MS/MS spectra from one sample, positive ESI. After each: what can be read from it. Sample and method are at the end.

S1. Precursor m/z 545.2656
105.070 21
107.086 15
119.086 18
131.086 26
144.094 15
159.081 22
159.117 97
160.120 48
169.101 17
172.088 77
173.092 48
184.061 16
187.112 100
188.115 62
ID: Small ions: 173.092 C7H13N2O3+, 169.101 C13H13+, 159.117 C12H15+, 131.086 C10H11+, 119.086 C9H11+, 107.086 C8H11+, 105.070 C8H9+. It comes off at 595 s.

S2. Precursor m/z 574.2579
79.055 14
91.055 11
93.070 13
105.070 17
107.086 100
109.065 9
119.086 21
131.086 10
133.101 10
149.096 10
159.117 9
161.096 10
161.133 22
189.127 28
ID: Formula candidates: C37H36NO5+ (score 0.26, explains 92%). Small ions: 161.133 C12H17+, 161.096 C11H13O+, 159.117 C12H15+, 149.096 C10H13O+, 133.101 C10H13+, 131.086 C10H11+, 119.086 C9H11+, 109.065 C7H9O+, 107.086 C8H11+, 105.070 C8H9+, 93.070 C7H9+, 91.055 C7H7+. It comes off at 594 s.

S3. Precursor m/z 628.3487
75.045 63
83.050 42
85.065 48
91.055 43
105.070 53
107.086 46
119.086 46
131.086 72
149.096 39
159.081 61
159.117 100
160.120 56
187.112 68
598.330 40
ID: Formula candidates: C35H50NO9+ (score 0.34, explains 71%). Small ions: 159.117 C12H15+, 149.096 C10H13O+, 131.086 C10H11+, 119.086 C9H11+, 107.086 C8H11+, 105.070 C8H9+, 91.055 C7H7+, 85.065 C5H9O+. Commonly read as 91.055 (benzyl or tropylium), though other structures fit. It comes off at 600 s.

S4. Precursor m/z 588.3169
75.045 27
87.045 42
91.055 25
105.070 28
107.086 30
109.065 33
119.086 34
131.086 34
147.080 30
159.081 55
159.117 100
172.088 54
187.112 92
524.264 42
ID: Tentative composition C32H46NO9+. (p = 0.58). It comes off at 593 s.
Annotated peaks: m/z 75.045 C3H7O2+; m/z 87.045 C4H7O2+; m/z 91.055 C7H7+; m/z 105.070 C8H9+; m/z 107.086 C8H11+; m/z 109.065 C7H9O+; m/z 119.086 C9H11+; m/z 131.086 C10H11+; m/z 147.080 C10H11O+; m/z 159.081 C11H11O+; m/z 159.117 C12H15+; m/z 172.088 C12H12O+•; m/z 187.112 C13H15O+; m/z 524.264 C30H38NO7+

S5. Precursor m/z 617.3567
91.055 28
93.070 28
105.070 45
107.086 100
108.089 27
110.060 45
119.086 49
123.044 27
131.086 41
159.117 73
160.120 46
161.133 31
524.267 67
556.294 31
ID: Small ions: 159.117 C12H15+, 131.086 C10H11+, 123.044 C7H7O2+, 119.086 C9H11+, 110.060 C6H8NO+, 107.086 C8H11+, 105.070 C8H9+, 93.070 C7H9+, 91.055 C7H7+. Commonly read as 91.055 (benzyl or tropylium), though other structures fit. It comes off at 595 s.

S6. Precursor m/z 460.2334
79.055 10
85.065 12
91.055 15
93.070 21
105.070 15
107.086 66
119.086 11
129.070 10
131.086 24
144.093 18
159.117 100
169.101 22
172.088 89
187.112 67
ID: Tentative composition C25H34NO7+. (p = 0.60). It comes off at 597 s.
Annotated peaks: m/z 79.055 C6H7+; m/z 85.065 C5H9O+; m/z 91.055 C7H7+; m/z 93.070 C7H9+; m/z 105.070 C8H9+; m/z 107.086 C8H11+; m/z 119.086 C9H11+; m/z 129.070 C10H9+; m/z 131.086 C10H11+; m/z 144.093 C11H12+•; m/z 159.117 C12H15+; m/z 169.101 C13H13+; m/z 172.088 C12H12O+•; m/z 187.112 C13H15O+

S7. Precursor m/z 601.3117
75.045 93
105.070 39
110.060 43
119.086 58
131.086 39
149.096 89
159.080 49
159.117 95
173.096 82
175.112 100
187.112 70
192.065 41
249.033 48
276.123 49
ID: Small ions: 173.096 C12H13O+, 159.117 C12H15+, 149.096 C10H13O+, 131.086 C10H11+, 119.086 C9H11+, 110.060 C6H8NO+, 105.070 C8H9+. It comes off at 593 s.

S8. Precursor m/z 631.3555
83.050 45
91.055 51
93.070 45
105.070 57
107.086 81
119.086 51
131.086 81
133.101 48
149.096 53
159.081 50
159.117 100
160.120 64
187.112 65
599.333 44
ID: Small ions: 159.117 C12H15+, 149.096 C10H13O+, 133.101 C10H13+, 131.086 C10H11+, 119.086 C9H11+, 107.086 C8H11+, 105.070 C8H9+, 93.070 C7H9+, 91.055 C7H7+, 83.050 C5H7O+. Commonly read as 91.055 (benzyl or tropylium), though other structures fit. It comes off at 599 s.

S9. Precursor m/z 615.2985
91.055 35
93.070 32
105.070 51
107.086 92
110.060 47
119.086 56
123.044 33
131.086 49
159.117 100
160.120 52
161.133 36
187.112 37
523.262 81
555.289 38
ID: Small ions: 161.133 C12H17+, 159.117 C12H15+, 131.086 C10H11+, 123.044 C7H7O2+, 119.086 C9H11+, 110.060 C6H8NO+, 107.086 C8H11+, 105.070 C8H9+, 93.070 C7H9+, 91.055 C7H7+. Commonly read as 91.055 (benzyl or tropylium), though other structures fit. It comes off at 599 s.

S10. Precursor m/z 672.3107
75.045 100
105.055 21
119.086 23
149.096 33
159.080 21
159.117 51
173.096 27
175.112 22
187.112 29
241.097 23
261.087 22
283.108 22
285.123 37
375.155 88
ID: Small ions: 173.096 C12H13O+, 159.117 C12H15+, 159.080 C11H11O+, 149.096 C10H13O+, 119.086 C9H11+, 105.055 C4H9O3+. It comes off at 597 s.

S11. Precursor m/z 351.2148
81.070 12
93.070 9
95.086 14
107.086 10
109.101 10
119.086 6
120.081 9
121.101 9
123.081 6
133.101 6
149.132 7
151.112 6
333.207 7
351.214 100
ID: Small ions: 151.112 C10H15O+, 149.132 C11H17+, 133.101 C10H13+, 123.081 C8H11O+, 121.101 C9H13+, 120.081 C8H10N+, 119.086 C9H11+, 109.101 C8H13+, 107.086 C8H11+, 95.086 C7H11+, 93.070 C7H9+, 81.070 C6H9+. Commonly read as 120.081 (phenylalanine immonium), though other structures fit. It comes off at 598 s.

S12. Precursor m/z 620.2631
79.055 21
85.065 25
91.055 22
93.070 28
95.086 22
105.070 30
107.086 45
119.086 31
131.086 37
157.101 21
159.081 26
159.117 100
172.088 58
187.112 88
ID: Formula candidates: C30H42N3O9S+ (score 0.14, explains 96%); C38H38NO7+ (score 0.09, explains 92%). Small ions: 159.117 C12H15+, 157.101 C12H13+, 131.086 C10H11+, 119.086 C9H11+, 107.086 C8H11+, 105.070 C8H9+, 95.086 C7H11+, 93.070 C7H9+, 91.055 C7H7+, 85.065 C5H9O+. Commonly read as 91.055 (benzyl or tropylium), though other structures fit. It comes off at 590 s.

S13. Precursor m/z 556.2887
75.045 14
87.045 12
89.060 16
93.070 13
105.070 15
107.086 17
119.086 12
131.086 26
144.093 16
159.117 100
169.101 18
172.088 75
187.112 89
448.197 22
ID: Formula candidates: C29H43NNaO8+ (score 0.09, explains 96%). Small ions: 169.101 C13H13+, 159.117 C12H15+, 131.086 C10H11+, 119.086 C9H11+, 107.086 C8H11+, 105.070 C8H9+, 93.070 C7H9+, 89.060 C4H9O2+, 87.045 C4H7O2+. Commonly read as 89.060 (polyethylene glycol unit), though other structures fit. It comes off at 596 s.

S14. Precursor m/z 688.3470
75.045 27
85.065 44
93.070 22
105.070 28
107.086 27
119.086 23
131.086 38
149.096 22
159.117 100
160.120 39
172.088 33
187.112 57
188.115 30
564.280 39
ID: Small ions: 159.117 C12H15+, 149.096 C10H13O+, 131.086 C10H11+, 119.086 C9H11+, 107.086 C8H11+, 105.070 C8H9+, 93.070 C7H9+, 85.065 C5H9O+. It comes off at 586 s.

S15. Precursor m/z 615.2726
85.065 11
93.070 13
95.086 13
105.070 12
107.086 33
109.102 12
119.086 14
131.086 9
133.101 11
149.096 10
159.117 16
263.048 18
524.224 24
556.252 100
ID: Small ions: 159.117 C12H15+, 149.096 C10H13O+, 133.101 C10H13+, 131.086 C10H11+, 119.086 C9H11+, 109.102 C8H13+, 107.086 C8H11+, 105.070 C8H9+, 95.086 C7H11+, 93.070 C7H9+, 85.065 C5H9O+. It comes off at 590 s.

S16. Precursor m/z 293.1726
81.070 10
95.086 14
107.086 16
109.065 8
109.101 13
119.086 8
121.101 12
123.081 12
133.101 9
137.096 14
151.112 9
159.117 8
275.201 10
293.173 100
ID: Likely formula C15H26O4 ([M+Na]+, ion C15H26NaO4+). (p = 0.81). It comes off at 597 s.
Annotated peaks: m/z 81.070 C6H9+; m/z 95.086 C7H11+; m/z 107.086 C8H11+; m/z 109.065 C7H9O+; m/z 109.101 C8H13+; m/z 119.086 C9H11+; m/z 121.101 C9H13+; m/z 123.081 C8H11O+; m/z 133.101 C10H13+; m/z 137.096 C9H13O+; m/z 151.112 C10H15O+; m/z 159.117 C12H15+; m/z 293.173 precursor

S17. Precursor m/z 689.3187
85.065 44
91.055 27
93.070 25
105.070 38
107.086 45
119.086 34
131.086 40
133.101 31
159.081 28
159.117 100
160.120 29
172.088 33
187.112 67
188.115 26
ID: Formula candidates: C38H49N4O4S2+ (score 0.46, explains 91%). Small ions: 159.117 C12H15+, 133.101 C10H13+, 131.086 C10H11+, 119.086 C9H11+, 107.086 C8H11+, 105.070 C8H9+, 93.070 C7H9+, 91.055 C7H7+, 85.065 C5H9O+. Commonly read as 91.055 (benzyl or tropylium), though other structures fit. It comes off at 600 s.

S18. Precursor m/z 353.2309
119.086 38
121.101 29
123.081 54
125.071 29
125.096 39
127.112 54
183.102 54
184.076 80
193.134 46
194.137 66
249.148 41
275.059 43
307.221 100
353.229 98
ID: Small ions: 127.112 C8H15O+, 125.096 C8H13O+, 125.071 C6H9N2O+, 123.081 C8H11O+, 121.101 C9H13+, 119.086 C9H11+. It comes off at 592 s.

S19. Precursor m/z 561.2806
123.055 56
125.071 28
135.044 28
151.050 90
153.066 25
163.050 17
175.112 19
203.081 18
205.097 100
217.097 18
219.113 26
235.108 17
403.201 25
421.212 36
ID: [M+H]+ of C29H40N2O9; best candidate, uncertain: Geldanamycin, COC1=C2CC(C)CC(OC)C(O)C(C)C=C(C)C(OC(N)=O)C(OC)C=CC=C(C)C(=O)NC(=CC1=O)C2=O. Likely class: Carboxylic acids and derivatives. (p = 0.60). It comes off at 602 s.
Annotated peaks: m/z 123.055 C6H7N2O+; m/z 125.071 C6H9N2O+; m/z 135.044 C8H7O2+; m/z 151.050 C7H7N2O2+; m/z 153.066 C7H9N2O2+; m/z 163.050 C8H7N2O2+; m/z 175.112 C12H15O+; m/z 203.081 C11H11N2O2+; m/z 205.097 C11H13N2O2+; m/z 217.097 C12H13N2O2+; m/z 219.113 C12H15N2O2+; m/z 235.108 C12H15N2O3+
Chance of each structure for C29H40N2O9 [M+H]+: 60% Geldanamycin, COC1=C2CC(C)CC(OC)C(O)C(C)C=C(C)C(OC(N)=O)C(OC)C=CC=C(C)C(=O)NC(=CC1=O)C2=O; 8% Herbimycin C, COC1C=CC=C(C)C(=O)NC2=CC(=O)C=C(C2=O)C(OC)C(C)CC(OC)C(O)C(C)C=C(C)C1OC(N)=O; 32% something else

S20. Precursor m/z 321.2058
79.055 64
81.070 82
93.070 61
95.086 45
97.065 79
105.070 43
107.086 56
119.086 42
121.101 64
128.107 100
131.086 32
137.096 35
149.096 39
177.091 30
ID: The ion is C19H29O4+. (p = 1.00). It comes off at 589 s.
Annotated peaks: m/z 79.055 C6H7+; m/z 81.070 C6H9+; m/z 93.070 C7H9+; m/z 95.086 C7H11+; m/z 97.065 C6H9O+; m/z 105.070 C8H9+; m/z 107.086 C8H11+; m/z 119.086 C9H11+; m/z 121.101 C9H13+; m/z 131.086 C10H11+; m/z 137.096 C9H13O+; m/z 149.096 C10H13O+; m/z 177.091 C11H13O2+

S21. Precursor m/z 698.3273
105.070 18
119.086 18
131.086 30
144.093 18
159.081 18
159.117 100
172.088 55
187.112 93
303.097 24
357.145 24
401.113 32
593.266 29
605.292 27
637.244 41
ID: Small ions: 159.117 C12H15+, 131.086 C10H11+, 119.086 C9H11+, 105.070 C8H9+. It comes off at 587 s.

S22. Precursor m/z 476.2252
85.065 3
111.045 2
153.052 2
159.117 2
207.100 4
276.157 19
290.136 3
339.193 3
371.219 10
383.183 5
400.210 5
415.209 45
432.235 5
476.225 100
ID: Formula candidates: C23H35NNaO8+ (score 0.16, explains 94%). Neutral losses: CO2 to 432.235. Small ions: 85.065 C5H9O+. It comes off at 592 s.

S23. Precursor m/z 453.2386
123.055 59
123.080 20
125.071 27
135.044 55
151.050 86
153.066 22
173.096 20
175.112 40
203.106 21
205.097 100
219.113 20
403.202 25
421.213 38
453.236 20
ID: Tentative composition C26H33N2O5+. (p = 0.79). It comes off at 602 s.
Annotated peaks: m/z 123.055 C6H7N2O+; m/z 123.080 C8H11O+; m/z 125.071 C6H9N2O+; m/z 135.044 C8H7O2+; m/z 151.050 C7H7N2O2+; m/z 153.066 C7H9N2O2+; m/z 173.096 C12H13O+; m/z 175.112 C12H15O+; m/z 203.106 C13H15O2+; m/z 205.097 C11H13N2O2+; m/z 219.113 C12H15N2O2+; m/z 403.202 C25H27N2O3+; m/z 421.213 C25H29N2O4+; m/z 453.236 precursor

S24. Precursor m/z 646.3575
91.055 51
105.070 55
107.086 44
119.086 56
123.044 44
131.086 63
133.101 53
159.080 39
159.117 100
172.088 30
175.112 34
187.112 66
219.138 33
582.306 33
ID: Formula candidates: C35H52NO10+ (score 0.21, explains 100%). Small ions: 159.117 C12H15+, 159.080 C11H11O+, 133.101 C10H13+, 131.086 C10H11+, 123.044 C7H7O2+, 119.086 C9H11+, 107.086 C8H11+, 105.070 C8H9+, 91.055 C7H7+. Commonly read as 91.055 (benzyl or tropylium), though other structures fit. It comes off at 598 s.

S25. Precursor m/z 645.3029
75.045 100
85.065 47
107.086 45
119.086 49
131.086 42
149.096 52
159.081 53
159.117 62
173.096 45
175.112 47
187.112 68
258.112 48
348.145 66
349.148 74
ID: Small ions: 159.117 C12H15+, 149.096 C10H13O+, 131.086 C10H11+, 119.086 C9H11+, 107.086 C8H11+, 85.065 C5H9O+. It comes off at 586 s.

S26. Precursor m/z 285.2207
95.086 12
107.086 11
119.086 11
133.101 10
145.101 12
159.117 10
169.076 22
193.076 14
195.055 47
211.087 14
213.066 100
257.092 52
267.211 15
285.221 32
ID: Neutral losses: H2O to 267.211. Small ions: 159.117 C12H15+, 145.101 C11H13+, 133.101 C10H13+, 119.086 C9H11+, 107.086 C8H11+, 95.086 C7H11+. It comes off at 596 s.

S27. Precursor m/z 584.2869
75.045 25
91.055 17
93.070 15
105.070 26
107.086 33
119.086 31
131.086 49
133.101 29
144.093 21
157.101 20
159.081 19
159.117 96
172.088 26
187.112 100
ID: Formula candidates: C32H42NO9+ (score 0.13, explains 95%). Small ions: 159.117 C12H15+, 157.101 C12H13+, 133.101 C10H13+, 131.086 C10H11+, 119.086 C9H11+, 107.086 C8H11+, 105.070 C8H9+, 93.070 C7H9+, 91.055 C7H7+. Commonly read as 91.055 (benzyl or tropylium), though other structures fit. It comes off at 601 s.

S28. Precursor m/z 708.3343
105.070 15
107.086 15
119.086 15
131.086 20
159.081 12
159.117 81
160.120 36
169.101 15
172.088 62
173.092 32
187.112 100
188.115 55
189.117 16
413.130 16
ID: Tentative composition C34H50N3O13+. (p = 0.65). It comes off at 587 s.
Annotated peaks: m/z 105.070 C8H9+; m/z 107.086 C8H11+; m/z 119.086 C9H11+; m/z 131.086 C10H11+; m/z 159.081 C11H11O+; m/z 159.117 C12H15+; m/z 169.101 C13H13+; m/z 172.088 C12H12O+•; m/z 173.092 C7H13N2O3+; m/z 187.112 C13H15O+; m/z 413.130 C15H25O13+

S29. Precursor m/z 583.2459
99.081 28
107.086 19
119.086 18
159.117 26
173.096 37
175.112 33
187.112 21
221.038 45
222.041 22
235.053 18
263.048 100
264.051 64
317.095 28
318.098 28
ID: Small ions: 173.096 C12H13O+, 159.117 C12H15+, 119.086 C9H11+, 107.086 C8H11+, 99.081 C6H11O+. It comes off at 586 s.

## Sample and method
Species: Streptomyces sp. 11-1-2
MS platform: Q Exactive
Preparation in this study: Agar plate cultures extracted with ethyl acetate, dried, redissolved in methanol; Vanquish UHPLC, C18 column, water/acetonitrile with formic acid gradient, Q Exactive Orbitrap, mixed polarity mode.
Material: agar culture ethyl acetate extract
Strain: 11-1-2
Time: 14 days
Medium: yeast extract-malt extract-starch agar
Genotype: wild type
Study: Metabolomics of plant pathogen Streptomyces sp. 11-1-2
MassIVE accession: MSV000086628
